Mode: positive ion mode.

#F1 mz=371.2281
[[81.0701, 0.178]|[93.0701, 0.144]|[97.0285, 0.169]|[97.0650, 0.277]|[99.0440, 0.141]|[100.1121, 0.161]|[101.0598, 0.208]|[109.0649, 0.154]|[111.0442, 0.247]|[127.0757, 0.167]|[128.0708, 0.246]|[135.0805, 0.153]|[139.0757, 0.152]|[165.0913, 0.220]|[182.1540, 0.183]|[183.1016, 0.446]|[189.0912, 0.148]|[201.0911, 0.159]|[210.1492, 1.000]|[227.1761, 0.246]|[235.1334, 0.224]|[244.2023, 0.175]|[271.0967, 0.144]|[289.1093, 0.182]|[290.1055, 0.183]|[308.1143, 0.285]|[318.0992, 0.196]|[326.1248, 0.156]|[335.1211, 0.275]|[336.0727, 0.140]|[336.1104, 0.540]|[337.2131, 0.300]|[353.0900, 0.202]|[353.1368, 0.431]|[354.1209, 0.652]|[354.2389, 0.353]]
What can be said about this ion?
Low-mass fragments fit 139.0757 C8H11O2+, 135.0805 C9H11O+, 128.0708 C6H10NO2+, 127.0757 C7H11O2+, 111.0442 C6H7O2+, 109.0649 C7H9O+, 101.0598 C5H9O2+, 100.1121 C6H14N+, 99.0440 C5H7O2+, 97.0650 C6H9O+, 97.0285 C5H5O2+, 93.0701 C7H9+, 81.0701 C6H9+. Retention 1.9 min.

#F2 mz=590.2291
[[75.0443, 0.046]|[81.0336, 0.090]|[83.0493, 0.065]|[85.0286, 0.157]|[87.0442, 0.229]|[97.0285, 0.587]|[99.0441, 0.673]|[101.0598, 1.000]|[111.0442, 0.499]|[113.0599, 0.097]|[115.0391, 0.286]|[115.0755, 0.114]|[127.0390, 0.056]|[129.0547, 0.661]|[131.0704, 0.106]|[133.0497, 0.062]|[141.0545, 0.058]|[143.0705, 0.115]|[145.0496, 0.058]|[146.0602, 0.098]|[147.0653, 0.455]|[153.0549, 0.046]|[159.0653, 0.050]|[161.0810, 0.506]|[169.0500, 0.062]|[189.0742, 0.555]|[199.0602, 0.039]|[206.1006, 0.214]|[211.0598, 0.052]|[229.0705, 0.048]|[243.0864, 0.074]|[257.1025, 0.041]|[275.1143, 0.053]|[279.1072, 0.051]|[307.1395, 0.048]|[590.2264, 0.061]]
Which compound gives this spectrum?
Ion formula probably C22H40NO17+. (p = 0.75). Retention 2.5 min.
Peaks: 75.0443: C3H7O2+; 81.0336: C5H5O+; 83.0493: C5H7O+; 85.0286: C4H5O2+; 87.0442: C4H7O2+; 97.0285: C5H5O2+; 99.0441: C5H7O2+; 101.0598: C5H9O2+; 111.0442: C6H7O2+; 113.0599: C6H9O2+; 115.0391: C5H7O3+; 115.0755: C6H11O2+; 127.0390: C6H7O3+; 129.0547: C6H9O3+; 131.0704: C6H11O3+; 133.0497: C5H9O4+; 141.0545: C7H9O3+; 143.0705: C7H11O3+; 145.0496: C6H9O4+; 147.0653: C6H11O4+; 153.0549: C8H9O3+; 159.0653: C7H11O4+; 161.0810: C7H13O4+; 169.0500: C8H9O4+; 211.0598: C10H11O5+; 229.0705: C10H13O6+; 243.0864: C11H15O6+; 257.1025: C12H17O6+; 279.1072: C11H19O8+; 307.1395: C13H23O8+; 590.2264: C22H40NO17+ precursor

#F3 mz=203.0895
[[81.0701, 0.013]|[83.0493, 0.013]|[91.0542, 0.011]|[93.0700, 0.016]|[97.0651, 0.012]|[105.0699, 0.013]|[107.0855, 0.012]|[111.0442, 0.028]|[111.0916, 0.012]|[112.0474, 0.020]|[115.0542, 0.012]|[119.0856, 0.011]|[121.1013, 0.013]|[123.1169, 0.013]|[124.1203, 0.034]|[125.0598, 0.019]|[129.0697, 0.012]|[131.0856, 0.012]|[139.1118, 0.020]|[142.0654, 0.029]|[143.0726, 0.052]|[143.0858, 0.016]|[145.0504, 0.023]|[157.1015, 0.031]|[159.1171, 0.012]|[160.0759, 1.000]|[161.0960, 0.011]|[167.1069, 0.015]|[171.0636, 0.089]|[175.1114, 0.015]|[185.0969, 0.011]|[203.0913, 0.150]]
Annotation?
Ion formula probably C12H12NO2+. The selected precursor is its M+1 isotope peak. (p = 0.82). Retention 4.0 min.

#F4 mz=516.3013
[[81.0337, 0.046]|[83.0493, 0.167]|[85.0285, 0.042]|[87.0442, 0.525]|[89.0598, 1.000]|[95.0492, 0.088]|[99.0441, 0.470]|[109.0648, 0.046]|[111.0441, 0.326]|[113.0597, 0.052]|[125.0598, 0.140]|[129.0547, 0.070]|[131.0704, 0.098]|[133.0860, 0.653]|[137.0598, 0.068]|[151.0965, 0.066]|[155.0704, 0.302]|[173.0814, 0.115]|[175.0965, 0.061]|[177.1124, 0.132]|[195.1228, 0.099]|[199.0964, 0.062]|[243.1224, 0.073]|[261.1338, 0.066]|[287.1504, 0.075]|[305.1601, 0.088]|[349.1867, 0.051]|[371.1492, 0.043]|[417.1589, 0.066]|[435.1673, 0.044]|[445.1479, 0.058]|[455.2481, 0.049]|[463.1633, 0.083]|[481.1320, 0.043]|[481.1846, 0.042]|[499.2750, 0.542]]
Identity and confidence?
Ion formula probably C22H46NO12+. (p = 0.69). Retention 4.1 min.
Peaks: 81.0337: C5H5O+; 83.0493: C5H7O+; 85.0285: C4H5O2+; 87.0442: C4H7O2+; 89.0598: C4H9O2+; 95.0492: C6H7O+; 99.0441: C5H7O2+; 109.0648: C7H9O+; 111.0441: C6H7O2+; 113.0597: C6H9O2+; 125.0598: C7H9O2+; 129.0547: C6H9O3+; 131.0704: C6H11O3+; 133.0860: C6H13O3+; 137.0598: C8H9O2+; 151.0965: C6H15O4+; 155.0704: C8H11O3+; 173.0814: C8H13O4+; 175.0965: C8H15O4+; 177.1124: C8H17O4+; 195.1228: C8H19O5+; 199.0964: C10H15O4+; 243.1224: C12H19O5+; 261.1338: C12H21O6+; 455.2481: C20H39O11+ (C2H7NO lost); 499.2750: C22H43O12+ (NH3 lost)
Possible structures for C22H42O12 [M+NH4]+ (probability): 0.28 OCCOCCOCCOCCOC1COC2C(OCCOCCOCCOCCO)COC12; 0.06 O=C(CCCCC(=O)OCCOCCOCCOCCO)OCCOCCOCCOCCO; 0.03 OCCOCCOCCOCCOCCOC1COC2C(OCCOCCOCCO)COC12 (in silico); 0.63 something else

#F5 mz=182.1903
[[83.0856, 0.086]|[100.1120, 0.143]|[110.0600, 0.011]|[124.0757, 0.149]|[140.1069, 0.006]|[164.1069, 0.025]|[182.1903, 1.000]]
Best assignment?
Ion formula C12H24N+; adduct and structure open. (p = 0.99). Retention 4.6 min.
Peaks: 83.0856: C6H11+ (C6H13N lost); 100.1120: C6H14N+ (C6H10 lost); 182.1903: C12H24N+ precursor

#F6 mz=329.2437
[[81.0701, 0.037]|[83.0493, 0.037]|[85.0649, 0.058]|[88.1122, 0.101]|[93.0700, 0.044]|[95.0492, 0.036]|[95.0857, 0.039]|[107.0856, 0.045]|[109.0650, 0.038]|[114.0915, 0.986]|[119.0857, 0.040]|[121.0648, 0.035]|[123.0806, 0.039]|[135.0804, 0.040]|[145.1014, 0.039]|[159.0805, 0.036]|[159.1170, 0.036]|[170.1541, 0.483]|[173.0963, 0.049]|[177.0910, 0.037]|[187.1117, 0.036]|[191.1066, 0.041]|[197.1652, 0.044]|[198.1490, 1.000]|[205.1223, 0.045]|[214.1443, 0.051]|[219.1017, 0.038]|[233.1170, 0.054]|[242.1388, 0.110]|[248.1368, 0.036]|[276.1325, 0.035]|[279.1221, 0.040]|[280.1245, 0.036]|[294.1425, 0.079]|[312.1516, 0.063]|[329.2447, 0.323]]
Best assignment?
Ion formula probably C17H33N2O4+. (p = 0.64). Retention 6.2 min.
Peaks: 85.0649: C5H9O+; 88.1122: C5H14N+; 93.0700: C7H9+; 107.0856: C8H11+; 114.0915: C6H12NO+; 119.0857: C9H11+; 170.1541: C10H20NO+; 173.0963: C12H13O+; 197.1652: C11H21N2O+; 198.1490: C11H20NO2+; 214.1443: C11H20NO3+; 242.1388: C12H20NO4+ (C5H13N lost); 329.2447: C17H33N2O4+ precursor

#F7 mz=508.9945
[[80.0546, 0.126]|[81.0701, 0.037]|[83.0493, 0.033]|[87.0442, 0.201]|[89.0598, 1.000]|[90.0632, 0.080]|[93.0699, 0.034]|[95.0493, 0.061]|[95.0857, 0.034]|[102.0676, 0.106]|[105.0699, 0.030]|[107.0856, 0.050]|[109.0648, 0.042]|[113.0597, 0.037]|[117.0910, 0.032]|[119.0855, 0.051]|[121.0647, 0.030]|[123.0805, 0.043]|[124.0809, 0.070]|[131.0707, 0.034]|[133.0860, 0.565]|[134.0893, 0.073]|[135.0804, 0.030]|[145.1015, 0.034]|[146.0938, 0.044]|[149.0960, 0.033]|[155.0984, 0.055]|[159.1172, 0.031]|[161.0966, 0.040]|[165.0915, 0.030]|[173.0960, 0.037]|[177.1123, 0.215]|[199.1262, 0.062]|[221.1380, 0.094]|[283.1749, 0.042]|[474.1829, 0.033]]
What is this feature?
Low-mass fragments fit 133.0860 C6H13O3+, 119.0855 C9H11+, 95.0493 C6H7O+, 89.0598 C4H9O2+, 87.0442 C4H7O2+. Retention 6.3 min.

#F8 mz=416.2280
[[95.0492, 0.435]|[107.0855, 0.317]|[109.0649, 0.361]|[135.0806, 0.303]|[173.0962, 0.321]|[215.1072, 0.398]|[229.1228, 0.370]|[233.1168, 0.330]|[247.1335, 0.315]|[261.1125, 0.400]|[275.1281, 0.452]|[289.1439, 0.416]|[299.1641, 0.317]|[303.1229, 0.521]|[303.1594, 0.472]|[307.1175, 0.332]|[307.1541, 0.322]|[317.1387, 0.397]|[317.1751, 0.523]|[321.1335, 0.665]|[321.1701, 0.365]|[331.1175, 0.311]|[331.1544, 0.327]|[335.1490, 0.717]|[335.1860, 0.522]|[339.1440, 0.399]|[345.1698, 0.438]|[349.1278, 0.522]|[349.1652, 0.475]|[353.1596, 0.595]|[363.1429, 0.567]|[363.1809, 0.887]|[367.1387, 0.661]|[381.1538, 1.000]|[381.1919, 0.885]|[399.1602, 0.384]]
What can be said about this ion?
C20H34NO8+; most likely C20H30O8 as [M+NH4]+. No structure assigned. (p = 0.95). Retention 6.5 min.
Peaks: 95.0492: C6H7O+; 107.0855: C8H11+; 109.0649: C7H9O+; 135.0806: C9H11O+; 173.0962: C12H13O+; 215.1072: C14H15O2+; 289.1439: C17H21O4+; 299.1641: C19H23O3+; 303.1229: C17H19O5+; 303.1594: C18H23O4+; 307.1541: C17H23O5+; 317.1387: C18H21O5+ (C2H13NO3 lost); 317.1751: C19H25O4+ (CH9NO4 lost); 321.1335: C17H21O6+ (C3H13NO2 lost); 321.1701: C18H25O5+ (C2H9NO3 lost); 331.1544: C19H23O5+ (CH11NO3 lost); 335.1490: C18H23O6+ (C2H11NO2 lost); 335.1860: C19H27O5+ (CH7NO3 lost); 339.1440: C17H23O7+ (C3H11NO lost); 345.1698: C20H25O5+ (H9NO3 lost); 349.1652: C19H25O6+ (CH9NO2 lost); 353.1596: C18H25O7+ (C2H9NO lost); 363.1809: C20H27O6+ (2 H2O + NH3 lost); 381.1919: C20H29O7+ (H2O + NH3 lost)

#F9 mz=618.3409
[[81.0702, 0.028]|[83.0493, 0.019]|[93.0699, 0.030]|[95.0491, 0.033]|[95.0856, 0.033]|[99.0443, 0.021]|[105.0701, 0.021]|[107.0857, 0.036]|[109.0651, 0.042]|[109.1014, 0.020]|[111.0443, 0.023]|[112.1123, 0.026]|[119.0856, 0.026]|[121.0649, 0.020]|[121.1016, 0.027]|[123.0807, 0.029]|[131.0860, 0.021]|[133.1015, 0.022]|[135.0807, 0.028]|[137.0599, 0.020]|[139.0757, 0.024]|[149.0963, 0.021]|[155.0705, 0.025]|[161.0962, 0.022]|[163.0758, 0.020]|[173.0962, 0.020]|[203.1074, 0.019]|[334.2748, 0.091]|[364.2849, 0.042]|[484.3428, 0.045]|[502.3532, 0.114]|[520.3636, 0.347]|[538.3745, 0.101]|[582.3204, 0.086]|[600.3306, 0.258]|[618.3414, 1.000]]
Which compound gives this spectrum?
Losses from the precursor: H2O to 600.3306, 2 H2O to 582.3204, HPO3 to 538.3745, H3PO4 to 520.3636. Low-mass fragments fit 155.0705 C8H11O3+, 149.0963 C10H13O+, 139.0757 C8H11O2+, 135.0807 C9H11O+, 133.1015 C10H13+, 131.0860 C10H11+, 123.0807 C8H11O+, 121.1016 C9H13+, 121.0649 C8H9O+, 119.0856 C9H11+, 112.1123 C7H14N+, 111.0443 C6H7O2+, 109.1014 C8H13+, 109.0651 C7H9O+, 107.0857 C8H11+, 105.0701 C8H9+, 99.0443 C5H7O2+, 95.0856 C7H11+, 95.0491 C6H7O+, 93.0699 C7H9+, 83.0493 C5H7O+, 81.0702 C6H9+. Retention 6.9 min.

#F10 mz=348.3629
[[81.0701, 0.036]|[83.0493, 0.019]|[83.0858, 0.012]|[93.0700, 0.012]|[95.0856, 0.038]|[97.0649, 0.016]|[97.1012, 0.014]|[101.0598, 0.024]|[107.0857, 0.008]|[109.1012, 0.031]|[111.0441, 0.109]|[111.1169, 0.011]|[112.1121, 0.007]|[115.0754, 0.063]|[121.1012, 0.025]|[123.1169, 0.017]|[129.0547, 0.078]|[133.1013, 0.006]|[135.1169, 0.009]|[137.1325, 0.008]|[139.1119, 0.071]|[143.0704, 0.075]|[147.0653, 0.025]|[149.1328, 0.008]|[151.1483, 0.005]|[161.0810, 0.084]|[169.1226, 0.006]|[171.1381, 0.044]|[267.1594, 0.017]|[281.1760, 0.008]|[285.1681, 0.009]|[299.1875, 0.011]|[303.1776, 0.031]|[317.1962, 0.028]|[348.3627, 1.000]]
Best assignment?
Low-mass fragments fit 149.1328 C11H17+, 143.0704 C7H11O3+, 139.1119 C9H15O+, 137.1325 C10H17+, 135.1169 C10H15+, 133.1013 C10H13+, 129.0547 C6H9O3+, 123.1169 C9H15+, 121.1012 C9H13+, 115.0754 C6H11O2+, 112.1121 C7H14N+, 111.1169 C8H15+, 111.0441 C6H7O2+, 109.1012 C8H13+, 107.0857 C8H11+, 101.0598 C5H9O2+, 97.1012 C7H13+, 97.0649 C6H9O+, 95.0856 C7H11+, 93.0700 C7H9+, 83.0858 C6H11+, 83.0493 C5H7O+, 81.0701 C6H9+. Retention 10.3 min.

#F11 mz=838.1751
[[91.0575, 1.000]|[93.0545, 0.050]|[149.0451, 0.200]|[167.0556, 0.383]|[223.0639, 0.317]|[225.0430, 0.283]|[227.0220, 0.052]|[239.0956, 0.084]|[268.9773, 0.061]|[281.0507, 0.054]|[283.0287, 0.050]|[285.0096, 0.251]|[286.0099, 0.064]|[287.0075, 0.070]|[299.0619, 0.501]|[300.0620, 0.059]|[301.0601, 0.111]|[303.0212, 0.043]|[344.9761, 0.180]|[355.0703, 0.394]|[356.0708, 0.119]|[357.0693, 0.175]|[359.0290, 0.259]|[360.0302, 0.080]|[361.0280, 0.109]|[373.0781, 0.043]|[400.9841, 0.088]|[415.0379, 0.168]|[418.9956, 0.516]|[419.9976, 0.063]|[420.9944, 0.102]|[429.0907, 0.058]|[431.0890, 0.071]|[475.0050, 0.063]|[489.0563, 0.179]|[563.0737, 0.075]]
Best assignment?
Likely siloxane background ion. (p = 0.95). Retention 11.9 min.

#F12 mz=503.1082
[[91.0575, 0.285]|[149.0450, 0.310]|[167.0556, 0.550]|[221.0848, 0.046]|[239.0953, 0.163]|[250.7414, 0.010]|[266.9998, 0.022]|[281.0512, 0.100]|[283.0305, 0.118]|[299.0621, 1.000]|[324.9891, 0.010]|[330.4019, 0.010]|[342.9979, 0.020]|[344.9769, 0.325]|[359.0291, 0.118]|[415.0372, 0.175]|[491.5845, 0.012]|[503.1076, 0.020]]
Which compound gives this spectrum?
Likely siloxane background ion. (p = 0.95). Retention 12.4 min.

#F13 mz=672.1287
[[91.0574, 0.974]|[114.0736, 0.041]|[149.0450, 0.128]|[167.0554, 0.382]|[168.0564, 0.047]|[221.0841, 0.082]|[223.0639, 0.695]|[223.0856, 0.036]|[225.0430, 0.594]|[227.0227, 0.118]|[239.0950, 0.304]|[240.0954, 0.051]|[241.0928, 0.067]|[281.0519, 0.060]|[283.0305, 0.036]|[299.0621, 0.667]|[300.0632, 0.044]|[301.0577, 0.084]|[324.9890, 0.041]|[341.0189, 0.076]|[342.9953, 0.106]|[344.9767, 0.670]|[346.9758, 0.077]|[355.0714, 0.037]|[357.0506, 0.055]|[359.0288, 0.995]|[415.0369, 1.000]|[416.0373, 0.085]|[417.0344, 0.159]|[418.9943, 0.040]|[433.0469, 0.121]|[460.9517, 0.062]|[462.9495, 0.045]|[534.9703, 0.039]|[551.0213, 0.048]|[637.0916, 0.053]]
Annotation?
Likely siloxane background ion. (p = 0.95). Retention 12.7 min.

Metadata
Source given for the study: environmental samples
Instrument: Q Exactive
Study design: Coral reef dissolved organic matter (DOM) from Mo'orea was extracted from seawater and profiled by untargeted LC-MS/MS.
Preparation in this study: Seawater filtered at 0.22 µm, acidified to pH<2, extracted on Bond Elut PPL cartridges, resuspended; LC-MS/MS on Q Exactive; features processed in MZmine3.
Material: seawater DOM (PPL extract)
Method: Q Exactive LC-MS/MS, PPL extract
Setting: coral reef, Mo'orea
Project: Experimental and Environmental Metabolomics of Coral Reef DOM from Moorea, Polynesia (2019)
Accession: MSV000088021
